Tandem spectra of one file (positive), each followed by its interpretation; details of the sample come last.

{"spectrum": "S1", "precursor_mz": 251.1635, "precursor_charge": "1+", "mz_array": [59.049, 98.984, 104.070, 145.101, 152.047, 173.132, 187.148, 191.143, 205.159, 215.143, 233.117, 233.153, 233.190, 251.164], "intensity_array": [36, 50, 23, 21, 21, 20, 24, 22, 31, 30, 28, 76, 21, 100], "label": ["C3H7O+", "", "", "C11H13+", "C8H8O3+•", "C13H17+", "C14H19+", "C13H19O+", "C14H21O+", "C15H19O+", "", "C15H21O2+", "", "precursor"]}
-> Ion C15H23O3+, likely [M+H]+ of C15H22O3; structure open. Elutes at 27.4 min.

{"spectrum": "S2", "precursor_mz": 265.1424, "precursor_charge": "1+", "mz_array": [149.023, 159.117, 177.091, 187.112, 191.070, 201.127, 205.122, 205.158, 219.138, 229.122, 229.159, 247.133, 247.169, 265.143], "intensity_array": [31, 34, 44, 39, 33, 36, 44, 43, 54, 41, 33, 100, 96, 99], "label": ["C8H5O3+", "C12H15+", "C11H13O2+", "C13H15O+", "C11H11O3+", "C14H17O+", "C13H17O2+", "", "C14H19O2+", "C15H17O2+", "", "C15H19O3+", "", "precursor"]}
-> Tentatively CC(C(=O)O)=C1CCC2(C)CCC(=O)C(C)C2C1=O or a related isomer (C15H20O4, [M+H]+). Elutes at 27.4 min.
Possible structures for C15H20O4 [M+H]+ (probability): 0.19 CC(C(=O)O)=C1CCC2(C)CCC(=O)C(C)C2C1=O | 0.81 not listed

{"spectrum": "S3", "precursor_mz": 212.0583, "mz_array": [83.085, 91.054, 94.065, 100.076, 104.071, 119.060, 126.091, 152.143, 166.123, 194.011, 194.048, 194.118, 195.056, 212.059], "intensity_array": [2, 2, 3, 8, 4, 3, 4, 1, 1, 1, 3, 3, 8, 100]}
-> Neutral losses: H2O to 194.048. Low-mass fragments fit 119.060 C7H7N2+, 104.071 C4H10NO2+, 94.065 C6H8N+, 91.054 C7H7+, 83.085 C6H11+. Formula candidates: C6H14NO5S+ (52% of fragment height). Elutes at 27.6 min.

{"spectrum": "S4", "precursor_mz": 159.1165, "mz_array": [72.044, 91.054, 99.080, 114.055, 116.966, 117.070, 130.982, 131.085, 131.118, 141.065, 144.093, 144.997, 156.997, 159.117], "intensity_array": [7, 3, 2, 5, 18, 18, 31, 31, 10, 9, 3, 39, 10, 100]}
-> Tentative composition C12H15+. Elutes at 27.6 min.

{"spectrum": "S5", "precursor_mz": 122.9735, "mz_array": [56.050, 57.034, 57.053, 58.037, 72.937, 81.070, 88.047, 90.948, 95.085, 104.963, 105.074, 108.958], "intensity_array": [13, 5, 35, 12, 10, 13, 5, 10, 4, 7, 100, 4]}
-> Neutral losses: CH4O to 90.948. Elutes at 27.5 min.

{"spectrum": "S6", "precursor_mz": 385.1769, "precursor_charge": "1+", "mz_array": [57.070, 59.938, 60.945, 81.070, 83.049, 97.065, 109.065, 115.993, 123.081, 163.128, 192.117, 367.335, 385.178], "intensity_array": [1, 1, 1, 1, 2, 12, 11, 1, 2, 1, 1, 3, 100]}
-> Low-mass fragments fit 123.081 C8H11O+, 81.070 C6H9+, 57.070 C4H9+. Elutes at 24.2 min.

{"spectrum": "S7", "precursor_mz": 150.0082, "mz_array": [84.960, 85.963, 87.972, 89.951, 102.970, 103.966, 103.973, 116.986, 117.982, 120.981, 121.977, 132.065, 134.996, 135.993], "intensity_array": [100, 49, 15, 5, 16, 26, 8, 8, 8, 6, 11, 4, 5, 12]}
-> Likely inorganic or metal-containing ion. Elutes at 24.7 min.

{"spectrum": "S8", "precursor_mz": 221.1532, "mz_array": [119.085, 133.101, 147.117, 161.096, 161.132, 172.977, 175.112, 175.148, 179.107, 190.987, 203.071, 203.107, 203.143, 221.153], "intensity_array": [22, 23, 23, 29, 46, 56, 26, 35, 18, 23, 18, 33, 40, 100], "label": ["C9H11+", "C10H13+", "C11H15+", "C11H13O+", "C12H17+", "", "C12H15O+", "C13H19+", "C11H15O2+", "", "", "", "C14H19O+", "precursor"]}
-> Ion formula C14H21O2+; adduct and structure open. Elutes at 27.4 min.

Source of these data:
MS platform: Q Exactive HF
Study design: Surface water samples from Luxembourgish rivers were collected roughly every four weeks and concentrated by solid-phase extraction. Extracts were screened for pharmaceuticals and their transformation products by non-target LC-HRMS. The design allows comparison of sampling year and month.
Method: LC-HRMS Q Exactive HF, positive mode
Material: river surface water
Extract: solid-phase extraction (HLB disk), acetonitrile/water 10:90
Setting: river, Luxembourg monitoring
Data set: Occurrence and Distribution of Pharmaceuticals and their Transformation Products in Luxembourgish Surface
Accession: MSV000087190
